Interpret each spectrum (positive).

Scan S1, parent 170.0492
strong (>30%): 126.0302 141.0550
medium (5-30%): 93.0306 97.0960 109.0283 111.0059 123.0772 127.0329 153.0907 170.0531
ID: No annotation. Retention time: 98 s.

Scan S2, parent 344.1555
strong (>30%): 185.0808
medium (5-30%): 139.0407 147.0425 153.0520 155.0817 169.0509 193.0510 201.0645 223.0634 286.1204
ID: Low-mass fragments fit 169.0509 C9H5N4+, 155.0817 C7H11N2O2+. Retention time: 103 s.

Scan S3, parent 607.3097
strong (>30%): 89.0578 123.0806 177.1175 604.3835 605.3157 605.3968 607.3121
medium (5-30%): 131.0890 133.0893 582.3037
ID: Low-mass fragments fit 123.0806 C8H11O+. Retention time: 296 s.

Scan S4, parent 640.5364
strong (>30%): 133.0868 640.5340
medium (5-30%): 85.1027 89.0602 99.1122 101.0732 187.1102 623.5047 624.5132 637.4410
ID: Likely CCCCCCCCCCCCCCCCCCOCCOCCOCCOCCOCCOCCOCCOCCO or a close isomer (C34H70O9, [M+NH4]+). Retention time: 495 s.

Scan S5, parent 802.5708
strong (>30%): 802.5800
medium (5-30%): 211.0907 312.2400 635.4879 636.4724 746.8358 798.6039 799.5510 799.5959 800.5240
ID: Tentative composition C42H82NaO12+. The selected precursor is its M+1 isotope peak. Retention time: 523 s.

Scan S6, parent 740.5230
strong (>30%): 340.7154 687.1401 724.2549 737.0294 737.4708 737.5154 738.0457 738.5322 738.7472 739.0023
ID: Tentative composition C41H75NO8P+. Retention time: 596 s.
